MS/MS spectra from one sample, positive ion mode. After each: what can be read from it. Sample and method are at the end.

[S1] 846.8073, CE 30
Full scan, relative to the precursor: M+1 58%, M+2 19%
71.0856: 1394 [C5H11+]
79.0543: 1137 [C6H7+]
81.0700: 10000 [C6H9+]
83.0856: 2014 [C6H11+]
85.1012: 1235 [C6H13+]
93.0700: 2246 [C7H9+]
95.0856: 6777 [C7H11+]
97.1012: 2472 [C7H13+]
105.0701: 1324 [C8H9+]
107.0857: 2683 [C8H11+]
109.1013: 5547 [C8H13+]
111.1169: 1851 [C8H15+]
119.0857: 2394 [C9H11+]
121.1013: 4331
123.1168: 2183 [C9H15+]
133.1014: 1149 [C10H13+]
135.1170: 2693 [C10H15+]
137.1327: 1082 [C10H17+]
147.1172: 1125 [C11H15+]
149.1327: 3330 [C11H17+]
159.1171: 818 [C12H15+]
161.1325: 2101 [C12H17+]
163.1485: 1624 [C12H19+]
189.1640: 2072 [C14H21+]
191.1794: 1305 [C14H23+]
203.1797: 1410 [C15H23+]
217.1950: 1396 [C16H25+]
551.5547: 2073 [C40H71+]
-> Ion formula probably C58H104NO2+. (p = 0.53). RT = 11.3 min

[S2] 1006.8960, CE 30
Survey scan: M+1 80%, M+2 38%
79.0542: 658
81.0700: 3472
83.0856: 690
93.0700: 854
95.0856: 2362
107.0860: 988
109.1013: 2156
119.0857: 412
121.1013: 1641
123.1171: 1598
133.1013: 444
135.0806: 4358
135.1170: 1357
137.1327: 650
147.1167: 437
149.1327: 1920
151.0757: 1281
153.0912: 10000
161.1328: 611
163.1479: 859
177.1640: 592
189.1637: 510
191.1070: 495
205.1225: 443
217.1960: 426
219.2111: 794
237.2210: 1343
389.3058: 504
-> By mass alone: 163.1479 C12H19+, 161.1328 C12H17+, 153.0912 C9H13O2+, 151.0757 C9H11O2+, 149.1327 C11H17+, 137.1327 C10H17+, 135.1170 C10H15+, 135.0806 C9H11O+, 123.1171 C9H15+, 109.1013 C8H13+, 107.0860 C8H11+, 95.0856 C7H11+, 93.0700 C7H9+, 83.0856 C6H11+, 81.0700 C6H9+, 79.0542 C6H7+. No confident formula. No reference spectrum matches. RT = 11.3 min

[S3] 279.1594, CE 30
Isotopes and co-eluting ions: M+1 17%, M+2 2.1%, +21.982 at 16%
149.0236: 10000 [C8H5O3+]
-> Tentatively Dibutyl phthalate, CCCCOC(=O)c1ccccc1C(=O)OCCCC or a related isomer (C16H22O4, [M+H]+). (p = 0.61). RT = 11.3 min.
Candidates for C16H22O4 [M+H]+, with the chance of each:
Dibutyl phthalate, CCCCOC(=O)c1ccccc1C(=O)OCCCC (0.47)
Diisobutyl phthalate, CC(C)COC(=O)c1ccccc1C(=O)OCC(C)C (0.06)
Octyl hydrogen phthalate, CCCCCCCCOC(=O)c1ccccc1C(=O)O (0.05)
something else (0.42)

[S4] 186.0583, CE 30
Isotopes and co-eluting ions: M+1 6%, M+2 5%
93.0575: 124 [C6H7N+•]
106.0652: 660 [C7H8N+ (CH4O2S lost)]
168.0476: 199 [C8H10NOS+ (H2O lost)]
186.0583: 10000 [precursor]
-> Ion formula probably C8H12NO2S+. The call may need more than this one scan. (p = 0.77). RT = 11.4 min

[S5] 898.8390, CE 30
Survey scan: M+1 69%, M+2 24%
79.0544: 1171 [C6H7+]
81.0700: 10000 [C6H9+]
83.0855: 718 [C6H11+]
91.0543: 549 [C7H7+]
93.0700: 2549 [C7H9+]
95.0856: 6006 [C7H11+]
97.1013: 620 [C7H13+]
105.0700: 1150 [C8H9+]
107.0856: 3054 [C8H11+]
109.1013: 4211 [C8H13+]
119.0856: 1815 [C9H11+]
121.1013: 3997
123.1170: 1925 [C9H15+]
133.1011: 1051 [C10H13+]
135.1169: 2246 [C10H15+]
137.1328: 1064 [C10H17+]
147.1169: 1548 [C11H15+]
149.1327: 2927 [C11H17+]
159.1169: 656 [C12H15+]
161.1326: 1532 [C12H17+]
163.1485: 1383 [C12H19+]
173.1323: 504 [C13H17+]
175.1486: 722 [C13H19+]
177.1644: 546 [C13H21+]
189.1638: 1281 [C14H21+]
191.1801: 656 [C14H23+]
203.1799: 886 [C15H23+]
217.1947: 596 [C16H25+]
-> Ion formula probably C62H108NO2+. (p = 0.50). RT = 11.4 min

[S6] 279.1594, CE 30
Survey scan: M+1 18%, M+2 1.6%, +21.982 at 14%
149.0235: 10000 [C8H5O3+]
-> Tentatively Dibutyl phthalate, CCCCOC(=O)c1ccccc1C(=O)OCCCC or a related isomer (C16H22O4, [M+H]+). Class: Benzene and substituted derivatives. (p = 0.61). RT = 11.4 min.
Candidates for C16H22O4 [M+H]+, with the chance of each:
Dibutyl phthalate, CCCCOC(=O)c1ccccc1C(=O)OCCCC (0.48)
Diisobutyl phthalate, CC(C)COC(=O)c1ccccc1C(=O)OCC(C)C (0.05)
Octyl hydrogen phthalate, CCCCCCCCOC(=O)c1ccccc1C(=O)O (0.04)
Butyl isobutyl phthalate, CCCCOC(=O)c1ccccc1C(=O)OCC(C)C (0.04)
something else (0.39)

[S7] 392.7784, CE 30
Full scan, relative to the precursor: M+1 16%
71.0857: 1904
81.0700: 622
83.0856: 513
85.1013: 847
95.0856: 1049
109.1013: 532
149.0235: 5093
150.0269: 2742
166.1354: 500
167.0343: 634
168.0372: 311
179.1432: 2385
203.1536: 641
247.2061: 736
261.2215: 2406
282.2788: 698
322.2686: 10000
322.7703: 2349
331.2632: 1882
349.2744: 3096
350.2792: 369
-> By mass alone: 109.1013 C8H13+, 95.0856 C7H11+, 85.1013 C6H13+, 83.0856 C6H11+, 81.0700 C6H9+, 71.0857 C5H11+. No confident formula. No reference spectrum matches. RT = 11.4 min

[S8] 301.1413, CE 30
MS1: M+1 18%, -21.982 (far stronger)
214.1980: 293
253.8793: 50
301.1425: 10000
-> The ion is C16H22NaO4+. This scan alone may not settle the call. RT = 11.5 min

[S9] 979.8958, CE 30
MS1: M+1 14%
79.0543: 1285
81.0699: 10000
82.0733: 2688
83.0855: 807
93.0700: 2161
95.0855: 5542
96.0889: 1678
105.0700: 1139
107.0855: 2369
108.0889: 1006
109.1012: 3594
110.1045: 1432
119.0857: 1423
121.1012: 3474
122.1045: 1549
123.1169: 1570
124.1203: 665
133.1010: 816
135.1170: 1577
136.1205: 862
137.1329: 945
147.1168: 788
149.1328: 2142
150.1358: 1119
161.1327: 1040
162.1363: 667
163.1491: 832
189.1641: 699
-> By mass alone: 161.1327 C12H17+, 149.1328 C11H17+, 147.1168 C11H15+, 137.1329 C10H17+, 135.1170 C10H15+, 133.1010 C10H13+, 123.1169 C9H15+, 119.0857 C9H11+, 109.1012 C8H13+, 107.0855 C8H11+, 105.0700 C8H9+, 95.0855 C7H11+, 93.0700 C7H9+, 83.0855 C6H11+, 81.0699 C6H9+, 79.0543 C6H7+. No confident formula. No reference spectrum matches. RT = 11.5 min

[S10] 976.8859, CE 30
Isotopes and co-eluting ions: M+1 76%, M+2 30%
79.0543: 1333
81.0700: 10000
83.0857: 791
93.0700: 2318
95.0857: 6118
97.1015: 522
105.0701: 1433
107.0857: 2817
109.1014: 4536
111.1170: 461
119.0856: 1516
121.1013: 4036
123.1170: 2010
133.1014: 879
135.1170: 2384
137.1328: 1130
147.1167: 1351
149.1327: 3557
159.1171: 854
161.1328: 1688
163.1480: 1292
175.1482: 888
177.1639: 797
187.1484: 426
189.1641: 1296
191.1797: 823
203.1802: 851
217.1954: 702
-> By mass alone: 163.1480 C12H19+, 161.1328 C12H17+, 159.1171 C12H15+, 149.1327 C11H17+, 147.1167 C11H15+, 137.1328 C10H17+, 135.1170 C10H15+, 133.1014 C10H13+, 123.1170 C9H15+, 119.0856 C9H11+, 109.1014 C8H13+, 107.0857 C8H11+, 105.0701 C8H9+, 97.1015 C7H13+, 95.0857 C7H11+, 93.0700 C7H9+, 83.0857 C6H11+, 81.0700 C6H9+, 79.0543 C6H7+. No confident formula. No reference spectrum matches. RT = 11.5 min

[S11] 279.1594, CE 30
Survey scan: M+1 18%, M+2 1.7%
149.0235: 10000 [C8H5O3+]
-> Tentatively Dibutyl phthalate, CCCCOC(=O)c1ccccc1C(=O)OCCCC or a related isomer (C16H22O4, [M+H]+). Class: Benzene and substituted derivatives. (p = 0.61). RT = 11.5 min.
Candidates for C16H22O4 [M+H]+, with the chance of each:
Dibutyl phthalate, CCCCOC(=O)c1ccccc1C(=O)OCCCC (0.48)
Diisobutyl phthalate, CC(C)COC(=O)c1ccccc1C(=O)OCC(C)C (0.06)
Octyl hydrogen phthalate, CCCCCCCCOC(=O)c1ccccc1C(=O)O (0.05)
something else (0.41)

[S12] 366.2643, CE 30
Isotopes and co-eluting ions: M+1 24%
88.1122: 10000 [C5H14N+]
-> Ion formula probably C21H36NO4+. (p = 0.68). RT = 11.5 min

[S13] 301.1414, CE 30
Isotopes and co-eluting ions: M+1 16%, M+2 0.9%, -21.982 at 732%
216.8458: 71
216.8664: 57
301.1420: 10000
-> The ion is C16H22NaO4+. This scan alone may not settle the call. RT = 11.6 min

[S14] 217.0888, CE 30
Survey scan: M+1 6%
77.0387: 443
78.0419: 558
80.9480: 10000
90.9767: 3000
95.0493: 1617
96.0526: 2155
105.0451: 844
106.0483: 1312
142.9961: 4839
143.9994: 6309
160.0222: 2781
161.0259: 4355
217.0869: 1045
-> Neutral losses: C4H8 to 161.0259. By mass alone: 95.0493 C6H7O+. No confident formula. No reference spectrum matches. RT = 11.6 min

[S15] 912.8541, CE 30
79.0543: 1334 [C6H7+]
81.0700: 10000 [C6H9+]
83.0856: 684 [C6H11+]
93.0700: 2496 [C7H9+]
95.0857: 6450 [C7H11+]
97.1012: 578 [C7H13+]
105.0700: 1247 [C8H9+]
107.0856: 2881 [C8H11+]
109.1013: 4363 [C8H13+]
119.0857: 1709 [C9H11+]
121.1014: 3992
123.1169: 1957 [C9H15+]
133.1012: 995 [C10H13+]
135.1170: 2418 [C10H15+]
137.1326: 1177 [C10H17+]
147.1170: 1470 [C11H15+]
149.1326: 3298 [C11H17+]
159.1169: 821 [C12H15+]
161.1326: 1503 [C12H17+]
163.1482: 1626 [C12H19+]
173.1329: 501 [C13H17+]
175.1484: 842 [C13H19+]
177.1637: 734 [C13H21+]
189.1638: 1493 [C14H21+]
191.1797: 735 [C14H23+]
203.1797: 961 [C15H23+]
215.1800: 519 [C16H23+]
217.1950: 685 [C16H25+]
-> Ion formula probably C63H110NO2+. (p = 0.58). RT = 11.6 min.
Candidates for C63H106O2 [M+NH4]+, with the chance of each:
CCCCCCCCC=CCCCCCCCC(=O)OCC=C(C)CCC=C(C)CCC=C(C)CCC=C(C)CCC=C(C)CCC=C(C)CCC=C(C)CCC=C(C)CCC=C(C)C (0.37)
something else (0.63)

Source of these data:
Source: Arabidopsis thaliana
Instrument: Thermo Q Exactive HF hybrid Orbitrap
Material: plant tissue
Method: lipidomics, CSH C18, positive mode
Project: Arabidopsis Nit1 knockout metabolomics
Accession: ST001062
